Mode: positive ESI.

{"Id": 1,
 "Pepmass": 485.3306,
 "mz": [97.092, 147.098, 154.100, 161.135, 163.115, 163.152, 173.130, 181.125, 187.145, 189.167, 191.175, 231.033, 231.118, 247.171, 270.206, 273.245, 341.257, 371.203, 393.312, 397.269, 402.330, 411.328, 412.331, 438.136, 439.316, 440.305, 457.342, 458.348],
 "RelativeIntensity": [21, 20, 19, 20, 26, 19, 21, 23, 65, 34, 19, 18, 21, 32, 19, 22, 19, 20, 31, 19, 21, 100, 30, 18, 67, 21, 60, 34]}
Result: Best ion formula, uncertain: C30H45O5+. A better scan would help confirm this. Some main peaks are unassigned, so the spectrum may be mixed. RT 5.5 min.

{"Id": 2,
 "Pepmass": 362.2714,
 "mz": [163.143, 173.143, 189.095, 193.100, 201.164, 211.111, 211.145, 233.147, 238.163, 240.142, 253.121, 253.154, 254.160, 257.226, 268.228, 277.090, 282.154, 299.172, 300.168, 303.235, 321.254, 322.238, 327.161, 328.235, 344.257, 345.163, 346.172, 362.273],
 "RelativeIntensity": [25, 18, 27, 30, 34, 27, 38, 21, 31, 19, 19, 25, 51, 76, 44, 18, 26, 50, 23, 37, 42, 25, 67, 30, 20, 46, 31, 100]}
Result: Best ion formula, uncertain: C22H36NO3+. A better scan would help confirm this. Some main peaks are unassigned, so the spectrum may be mixed. RT 5.6 min.

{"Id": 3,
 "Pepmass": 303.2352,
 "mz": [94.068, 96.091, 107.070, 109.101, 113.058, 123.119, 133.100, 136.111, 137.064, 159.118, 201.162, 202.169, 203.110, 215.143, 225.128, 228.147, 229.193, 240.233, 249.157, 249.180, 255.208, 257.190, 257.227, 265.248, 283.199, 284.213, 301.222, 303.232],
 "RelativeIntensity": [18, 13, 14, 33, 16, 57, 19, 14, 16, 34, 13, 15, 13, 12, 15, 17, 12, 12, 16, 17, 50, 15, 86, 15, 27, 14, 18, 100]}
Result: Ion formula C20H31O2+; adduct and structure open. A better scan would help confirm this. RT 5.6 min.

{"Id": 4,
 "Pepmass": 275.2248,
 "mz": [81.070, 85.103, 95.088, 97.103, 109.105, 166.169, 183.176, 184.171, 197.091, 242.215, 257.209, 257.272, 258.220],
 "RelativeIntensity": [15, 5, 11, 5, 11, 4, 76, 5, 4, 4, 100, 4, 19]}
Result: Likely the lipid MG 12:0 (C15H30O4, [M+H]+). RT 5.8 min.
Peak formulas, by exact mass: 81.070 C6H9+ (loss of C9H22O4); 85.103 C6H13+ (loss of C9H18O4); 97.103 C7H13+ (loss of C8H18O4); 183.176 C12H23O+ (loss of C3H8O3); 257.209 C15H29O3+ (loss of H2O)

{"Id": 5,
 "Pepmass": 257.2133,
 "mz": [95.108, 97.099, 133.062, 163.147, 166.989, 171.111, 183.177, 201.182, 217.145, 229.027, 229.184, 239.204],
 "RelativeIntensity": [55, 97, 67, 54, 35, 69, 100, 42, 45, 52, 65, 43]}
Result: Best ion formula, uncertain: C15H29O3+. A better scan would help confirm this. RT 5.8 min.

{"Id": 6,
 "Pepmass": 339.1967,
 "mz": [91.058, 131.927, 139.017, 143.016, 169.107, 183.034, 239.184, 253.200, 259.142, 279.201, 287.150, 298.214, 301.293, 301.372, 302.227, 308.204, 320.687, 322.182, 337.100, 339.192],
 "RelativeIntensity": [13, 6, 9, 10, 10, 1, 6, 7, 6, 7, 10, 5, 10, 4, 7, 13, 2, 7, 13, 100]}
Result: Best ion formula, uncertain: C20H28NaO3+. This ion alone may not settle the call. RT 5.8 min.

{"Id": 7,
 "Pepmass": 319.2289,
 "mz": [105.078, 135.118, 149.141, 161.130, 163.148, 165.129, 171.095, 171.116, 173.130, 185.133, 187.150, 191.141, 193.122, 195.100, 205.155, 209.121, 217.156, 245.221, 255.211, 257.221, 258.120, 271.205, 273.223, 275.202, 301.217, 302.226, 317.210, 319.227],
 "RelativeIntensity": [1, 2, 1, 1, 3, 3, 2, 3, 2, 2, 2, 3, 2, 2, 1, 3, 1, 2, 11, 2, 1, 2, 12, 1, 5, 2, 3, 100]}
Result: [M+H]+ of C20H30O3; best candidate, uncertain: Steviol, C=C1CC23CCC4C(C)(C(=O)O)CCCC4(C)C2CCC1(O)C3. RT 5.8 min.
Chance of each structure for C20H30O3 [M+H]+: Steviol, C=C1CC23CCC4C(C)(C(=O)O)CCCC4(C)C2CCC1(O)C3 (0.63); Isosteviol, CC12CCC3C(CCC4C(C)(C(=O)O)CCCC34C)(CC1=O)C2 (0.21); C=CC1(C)CCC2C(=C(O)CC3C(C)(C(=O)O)CCCC23C)C1 (0.05); other (0.11)
Peak formulas, by exact mass: 135.118 C10H15+ (loss of C10H16O3); 163.148 C12H19+ (loss of C8H12O3); 165.129 C11H17O+ (loss of C9H14O2); 171.116 C13H15+ (loss of C7H16O3); 185.133 C14H17+ (loss of C6H14O3); 191.141 C13H19O+ (loss of C7H12O2); 193.122 C12H17O2+ (loss of C8H14O); 195.100 C11H15O3+ (loss of C9H16); 255.211 C19H27+ (loss of CH2O2 + H2O); 271.205 C19H27O+ (loss of CH4O2); 273.223 C19H29O+ (loss of CH2O2); 275.202 C18H27O2+ (loss of C2H4O); 301.217 C20H29O2+ (loss of H2O); 319.227 C20H31O3+ (precursor)

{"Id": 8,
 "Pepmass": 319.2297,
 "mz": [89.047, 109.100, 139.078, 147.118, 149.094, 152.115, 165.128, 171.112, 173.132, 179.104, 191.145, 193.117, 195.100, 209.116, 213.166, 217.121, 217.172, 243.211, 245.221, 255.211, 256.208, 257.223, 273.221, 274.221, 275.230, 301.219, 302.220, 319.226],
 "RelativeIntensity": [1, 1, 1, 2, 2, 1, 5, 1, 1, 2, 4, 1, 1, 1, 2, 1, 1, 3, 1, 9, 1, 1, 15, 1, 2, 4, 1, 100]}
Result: C20H31O3+; most likely C20H30O3 as [M+H]+. No structure assigned. RT 5.9 min.
Chance of each structure for C20H30O3 [M+H]+: Isosteviol, CC12CCC3C(CCC4C(C)(C(=O)O)CCCC34C)(CC1=O)C2 (0.25); other (0.75)
Peak formulas, by exact mass: 109.100 C8H13+; 147.118 C11H15+ (loss of C9H16O3); 165.128 C11H17O+ (loss of C9H14O2); 173.132 C13H17+ (loss of C7H14O3); 179.104 C11H15O2+ (loss of C9H16O); 191.145 C13H19O+ (loss of C7H12O2); 195.100 C11H15O3+ (loss of C9H16); 209.116 C12H17O3+ (loss of C8H14); 213.166 C16H21+ (loss of C4H10O3); 217.121 C14H17O2+ (loss of C6H14O); 243.211 C18H27+ (loss of C2H4O3); 255.211 C19H27+ (loss of CH2O2 + H2O); 273.221 C19H29O+ (loss of CH2O2); 301.219 C20H29O2+ (loss of H2O); 319.226 C20H31O3+ (precursor)

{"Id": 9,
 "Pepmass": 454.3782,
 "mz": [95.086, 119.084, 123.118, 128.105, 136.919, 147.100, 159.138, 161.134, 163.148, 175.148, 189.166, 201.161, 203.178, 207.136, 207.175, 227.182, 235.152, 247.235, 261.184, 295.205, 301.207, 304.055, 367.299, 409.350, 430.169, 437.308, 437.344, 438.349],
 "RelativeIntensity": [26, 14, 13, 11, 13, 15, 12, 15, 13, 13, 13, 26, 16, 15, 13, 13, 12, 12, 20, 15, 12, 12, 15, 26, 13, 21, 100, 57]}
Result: Low-mass fragments fit 123.118 C9H15+, 95.086 C7H11+. Ranked ion formulas (unconfirmed): C29H48N3O+, score 0.14. RT 5.9 min.

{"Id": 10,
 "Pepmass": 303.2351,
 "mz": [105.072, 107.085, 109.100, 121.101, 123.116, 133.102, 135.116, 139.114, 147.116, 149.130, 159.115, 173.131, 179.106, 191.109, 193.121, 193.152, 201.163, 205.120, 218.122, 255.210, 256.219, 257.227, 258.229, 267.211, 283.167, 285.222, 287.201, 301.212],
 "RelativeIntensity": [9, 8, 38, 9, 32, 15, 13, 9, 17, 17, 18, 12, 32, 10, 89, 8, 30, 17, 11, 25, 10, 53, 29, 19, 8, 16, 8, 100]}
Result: Ion formula C20H31O2+; adduct and structure open. A better scan would help confirm this. RT 5.9 min.
Peak formulas, by exact mass: 105.072 C8H9+ (loss of C12H22O2); 107.085 C8H11+ (loss of C12H20O2); 109.100 C8H13+ (loss of C12H18O2); 121.101 C9H13+ (loss of C11H18O2); 123.116 C9H15+ (loss of C11H16O2); 133.102 C10H13+ (loss of C10H18O2); 135.116 C10H15+ (loss of C10H16O2); 147.116 C11H15+ (loss of C9H16O2); 159.115 C12H15+ (loss of C8H16O2); 173.131 C13H17+ (loss of C7H14O2); 179.106 C11H15O2+ (loss of C9H16); 191.109 C12H15O2+ (loss of C8H16); 193.121 C12H17O2+ (loss of C8H14); 201.163 C15H21+ (loss of C5H10O2); 205.120 C13H17O2+ (loss of C7H14); 255.210 C19H27+ (loss of CH4O2); 257.227 C19H29+ (loss of CH2O2); 267.211 C20H27+ (loss of 2 H2O); 285.222 C20H29O+ (loss of H2O); 287.201 C19H27O2+ (loss of CH4)

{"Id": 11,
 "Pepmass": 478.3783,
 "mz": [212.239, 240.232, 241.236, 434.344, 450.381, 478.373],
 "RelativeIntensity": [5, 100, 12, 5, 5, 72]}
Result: Best ion formula, uncertain: C25H52NO7+. RT 6.0 min.
Chance of each structure for C25H51NO7 [M+H]+: CCCCCCCCCCCCN(C=O)CCOCCOCCOCCOCCOCCO (in silico) (0.20); other (0.80)
Peak formulas, by exact mass: 212.239 C14H30N+; 240.232 C15H30NO+; 434.344 C23H48NO6+ (loss of C2H4O); 450.381 C24H52NO6+ (loss of CO); 478.373 C25H52NO7+ (precursor)

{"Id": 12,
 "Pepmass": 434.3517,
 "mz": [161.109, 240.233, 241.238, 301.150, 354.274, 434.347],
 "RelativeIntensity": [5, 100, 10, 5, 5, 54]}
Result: Best ion formula, uncertain: C23H48NO6+. A better scan would help confirm this. RT 6.1 min.
Chance of each structure for C23H47NO6 [M+H]+: CCCCCCCCCCCCN(C=O)CCOCCOCCOCCOCCO (in silico) (0.13); other (0.87)
Peak formulas, by exact mass: 240.233 C15H30NO+ (loss of C8H18O5); 434.347 C23H48NO6+ (precursor)

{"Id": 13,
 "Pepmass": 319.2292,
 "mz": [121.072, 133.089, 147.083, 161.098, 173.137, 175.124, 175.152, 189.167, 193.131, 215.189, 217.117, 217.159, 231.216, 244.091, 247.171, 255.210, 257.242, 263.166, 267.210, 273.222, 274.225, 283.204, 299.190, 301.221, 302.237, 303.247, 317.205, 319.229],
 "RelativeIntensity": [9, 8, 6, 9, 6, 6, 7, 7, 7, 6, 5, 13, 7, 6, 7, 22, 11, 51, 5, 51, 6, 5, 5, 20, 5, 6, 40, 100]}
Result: Best ion formula, uncertain: C20H31O3+. RT 6.1 min.

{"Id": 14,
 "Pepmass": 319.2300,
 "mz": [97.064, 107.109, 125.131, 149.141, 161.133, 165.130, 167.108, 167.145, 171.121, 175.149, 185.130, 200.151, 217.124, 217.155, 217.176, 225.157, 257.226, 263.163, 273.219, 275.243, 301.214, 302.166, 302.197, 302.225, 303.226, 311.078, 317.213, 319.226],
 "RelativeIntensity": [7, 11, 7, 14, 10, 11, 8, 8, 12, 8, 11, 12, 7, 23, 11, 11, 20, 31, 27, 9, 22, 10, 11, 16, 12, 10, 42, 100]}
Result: Best ion formula, uncertain: C20H31O3+. A better scan would help confirm this. RT 6.1 min.

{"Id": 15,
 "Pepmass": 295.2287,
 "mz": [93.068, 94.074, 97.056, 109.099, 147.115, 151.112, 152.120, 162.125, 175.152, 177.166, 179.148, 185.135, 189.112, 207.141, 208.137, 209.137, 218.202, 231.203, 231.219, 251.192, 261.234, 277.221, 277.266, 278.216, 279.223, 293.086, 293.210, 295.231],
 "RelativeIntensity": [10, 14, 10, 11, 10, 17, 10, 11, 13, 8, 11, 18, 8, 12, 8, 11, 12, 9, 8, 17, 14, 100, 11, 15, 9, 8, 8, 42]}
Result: Ion formula C18H31O3+; adduct and structure open. A better scan would help confirm this. RT 6.2 min.

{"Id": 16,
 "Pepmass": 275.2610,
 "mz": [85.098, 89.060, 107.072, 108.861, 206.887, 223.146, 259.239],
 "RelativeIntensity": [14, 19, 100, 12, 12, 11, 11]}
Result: Tentatively 2-(2-dodecoxyethoxy)ethanol, CCCCCCCCCCCCOCCOCCO or a related isomer (C16H34O3, [M+H]+). Likely class: Organooxygen compounds. A better scan would help confirm this. RT 6.8 min.
Chance of each structure for C16H34O3 [M+H]+: 2-(2-dodecoxyethoxy)ethanol, CCCCCCCCCCCCOCCOCCO (0.70); other (0.30)
Peak formulas, by exact mass: 107.072 C4H11O3+ (loss of C12H24)

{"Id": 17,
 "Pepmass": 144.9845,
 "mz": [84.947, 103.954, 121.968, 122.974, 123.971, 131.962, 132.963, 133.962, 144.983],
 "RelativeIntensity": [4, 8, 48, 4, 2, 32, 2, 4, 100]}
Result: Best ion formula, uncertain: C5H2N2NaS+. A better scan would help confirm this. RT 7.3 min.

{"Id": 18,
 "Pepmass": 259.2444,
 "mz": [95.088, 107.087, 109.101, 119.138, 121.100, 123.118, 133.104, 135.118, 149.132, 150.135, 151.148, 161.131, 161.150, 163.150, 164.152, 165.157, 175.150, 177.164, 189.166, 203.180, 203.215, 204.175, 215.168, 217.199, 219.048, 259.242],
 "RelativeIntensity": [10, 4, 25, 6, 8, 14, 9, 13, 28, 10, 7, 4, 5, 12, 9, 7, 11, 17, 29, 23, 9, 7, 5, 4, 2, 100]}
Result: Ion formula C19H31+; adduct and structure open. RT 7.3 min.
Peak formulas, by exact mass: 107.087 C8H11+ (loss of C11H20); 109.101 C8H13+ (loss of C11H18); 121.100 C9H13+ (loss of C10H18); 123.118 C9H15+ (loss of C10H16); 135.118 C10H15+ (loss of C9H16); 149.132 C11H17+ (loss of C8H14); 151.148 C11H19+ (loss of C8H12); 161.131 C12H17+ (loss of C7H14); 175.150 C13H19+ (loss of C6H12); 177.164 C13H21+ (loss of C6H10); 203.180 C15H23+ (loss of C4H8); 259.242 C19H31+ (precursor)

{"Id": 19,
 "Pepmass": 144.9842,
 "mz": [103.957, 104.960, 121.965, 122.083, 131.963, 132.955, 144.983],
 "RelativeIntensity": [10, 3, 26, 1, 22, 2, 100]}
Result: Probably not a sample metabolite as such: chromium adduct ion, CrC2H7NO3+. RT 7.3 min.

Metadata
Organism: Homo sapiens
Instrument: maXis
Study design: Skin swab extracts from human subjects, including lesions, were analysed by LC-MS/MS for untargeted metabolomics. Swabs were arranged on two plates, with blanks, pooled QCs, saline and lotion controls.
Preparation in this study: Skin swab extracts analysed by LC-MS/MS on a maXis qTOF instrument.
Material: skin swab extract
Project: skin swabs
